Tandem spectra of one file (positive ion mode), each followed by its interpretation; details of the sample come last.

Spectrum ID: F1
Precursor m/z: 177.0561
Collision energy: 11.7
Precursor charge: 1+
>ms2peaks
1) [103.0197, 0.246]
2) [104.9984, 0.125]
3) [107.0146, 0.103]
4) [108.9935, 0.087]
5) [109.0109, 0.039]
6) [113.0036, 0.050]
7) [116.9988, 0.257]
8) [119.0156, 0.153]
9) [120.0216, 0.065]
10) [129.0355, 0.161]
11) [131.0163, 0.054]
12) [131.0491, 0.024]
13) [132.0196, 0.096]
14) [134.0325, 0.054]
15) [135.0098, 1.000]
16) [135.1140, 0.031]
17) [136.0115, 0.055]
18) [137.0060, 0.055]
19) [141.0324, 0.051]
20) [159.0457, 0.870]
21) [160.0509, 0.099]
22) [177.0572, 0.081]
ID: Likely aluminium adduct ion: AlC5H12NO4+. RT 1082 s.

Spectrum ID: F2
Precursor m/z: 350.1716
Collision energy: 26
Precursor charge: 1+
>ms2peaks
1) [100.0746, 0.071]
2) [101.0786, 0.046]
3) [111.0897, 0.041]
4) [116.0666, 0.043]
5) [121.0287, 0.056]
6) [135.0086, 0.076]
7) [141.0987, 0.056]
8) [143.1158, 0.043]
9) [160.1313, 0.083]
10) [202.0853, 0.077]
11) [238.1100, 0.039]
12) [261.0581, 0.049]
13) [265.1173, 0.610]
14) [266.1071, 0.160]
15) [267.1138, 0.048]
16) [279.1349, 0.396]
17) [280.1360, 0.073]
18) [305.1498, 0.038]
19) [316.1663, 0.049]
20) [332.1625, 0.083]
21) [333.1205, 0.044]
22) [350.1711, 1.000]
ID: Likely iron adduct ion: FeC15H34O5+. RT 1083 s.

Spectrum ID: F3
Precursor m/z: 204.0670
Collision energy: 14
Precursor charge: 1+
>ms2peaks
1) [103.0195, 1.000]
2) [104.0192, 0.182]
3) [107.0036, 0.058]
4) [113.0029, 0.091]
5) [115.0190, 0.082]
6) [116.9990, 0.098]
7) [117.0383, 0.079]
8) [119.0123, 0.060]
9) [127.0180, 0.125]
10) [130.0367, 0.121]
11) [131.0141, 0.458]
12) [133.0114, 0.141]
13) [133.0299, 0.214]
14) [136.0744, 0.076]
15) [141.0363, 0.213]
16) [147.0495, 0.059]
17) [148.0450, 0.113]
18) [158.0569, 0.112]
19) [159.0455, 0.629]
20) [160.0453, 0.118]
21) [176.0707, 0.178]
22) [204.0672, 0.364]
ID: Losses from the precursor: CO to 176.0707, CH3NO to 159.0455. No confident formula. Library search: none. RT 1084 s.

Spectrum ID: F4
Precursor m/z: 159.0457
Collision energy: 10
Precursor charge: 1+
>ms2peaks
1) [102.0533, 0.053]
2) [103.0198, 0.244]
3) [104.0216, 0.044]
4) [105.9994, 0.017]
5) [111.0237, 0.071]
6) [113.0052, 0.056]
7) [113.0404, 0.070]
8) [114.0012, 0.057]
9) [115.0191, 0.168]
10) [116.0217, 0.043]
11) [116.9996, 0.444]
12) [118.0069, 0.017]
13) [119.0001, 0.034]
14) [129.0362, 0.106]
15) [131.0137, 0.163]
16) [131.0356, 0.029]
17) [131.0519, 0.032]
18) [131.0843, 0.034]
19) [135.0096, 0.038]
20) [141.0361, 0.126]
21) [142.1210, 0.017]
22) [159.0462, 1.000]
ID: Losses from the precursor: C2H4 to 131.0137, C3H6 to 116.9996, CH2O2 to 113.0404. No confident formula. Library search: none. RT 1086 s.

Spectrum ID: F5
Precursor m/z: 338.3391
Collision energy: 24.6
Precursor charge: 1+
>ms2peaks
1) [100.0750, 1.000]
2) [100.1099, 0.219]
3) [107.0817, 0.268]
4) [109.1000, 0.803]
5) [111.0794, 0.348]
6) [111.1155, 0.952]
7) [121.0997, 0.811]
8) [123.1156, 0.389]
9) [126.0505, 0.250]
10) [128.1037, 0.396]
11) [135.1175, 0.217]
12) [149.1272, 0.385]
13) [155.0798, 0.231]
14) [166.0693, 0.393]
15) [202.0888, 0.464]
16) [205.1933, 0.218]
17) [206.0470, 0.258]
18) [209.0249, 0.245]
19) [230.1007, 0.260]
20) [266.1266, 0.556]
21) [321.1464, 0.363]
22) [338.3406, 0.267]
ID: Best ion formula, uncertain: C22H44NO+. RT 1083 s.

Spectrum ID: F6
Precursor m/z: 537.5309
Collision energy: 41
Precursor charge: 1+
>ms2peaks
1) [281.2926, 0.111] <C18H37N2+>
2) [282.2769, 1.000] <C18H36NO+>
3) [283.2817, 0.044]
ID: Tentatively N-[2-(hexadecanoylamino)ethyl]hexadecanamide, CCCCCCCCCCCCCCCC(=O)NCCNC(=O)CCCCCCCCCCCCCCC or a related isomer (C34H68N2O2, [M+H]+). Class: Fatty Acyls. RT 1082 s.
Candidates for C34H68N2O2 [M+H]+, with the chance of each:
- N-[2-(hexadecanoylamino)ethyl]hexadecanamide, CCCCCCCCCCCCCCCC(=O)NCCNC(=O)CCCCCCCCCCCCCCC, p=66%
- something else, p=34%

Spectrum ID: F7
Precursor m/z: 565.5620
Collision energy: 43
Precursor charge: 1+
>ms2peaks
1) [109.0949, 0.026]
2) [143.0783, 0.031]
3) [281.2926, 0.109] <C18H37N2+>
4) [282.2764, 1.000] <C18H36NO+>
5) [283.2811, 0.114]
6) [299.3009, 0.025]
7) [309.3210, 0.093]
8) [310.3070, 0.874] <C20H40NO+>
9) [311.3127, 0.099]
ID: Likely N-[2-(hexadecanoylamino)ethyl]octadecanamide, CCCCCCCCCCCCCCCCCC(=O)NCCNC(=O)CCCCCCCCCCCCCCC or a close isomer (C36H72N2O2, [M+H]+). Class: Fatty Acyls. RT 1083 s.
Candidates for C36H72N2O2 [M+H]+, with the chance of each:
- N-[2-(hexadecanoylamino)ethyl]octadecanamide, CCCCCCCCCCCCCCCCCC(=O)NCCNC(=O)CCCCCCCCCCCCCCC, p=73%
- something else, p=27%

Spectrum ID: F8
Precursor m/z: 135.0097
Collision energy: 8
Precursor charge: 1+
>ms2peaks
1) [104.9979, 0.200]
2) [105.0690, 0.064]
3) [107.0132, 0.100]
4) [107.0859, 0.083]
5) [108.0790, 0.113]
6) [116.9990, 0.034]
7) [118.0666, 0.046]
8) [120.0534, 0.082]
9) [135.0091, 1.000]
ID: Losses from the precursor: H2O to 116.9990, CH2O to 104.9979. No confident formula. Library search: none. RT 1086 s.

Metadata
Species: Homo sapiens
Mass spectrometer: Agilent 6550 QTOF
Run details: material: follicular fluid; method: HILIC positive mode; fertility status: Control; sample source: Follicular fluid
Dataset: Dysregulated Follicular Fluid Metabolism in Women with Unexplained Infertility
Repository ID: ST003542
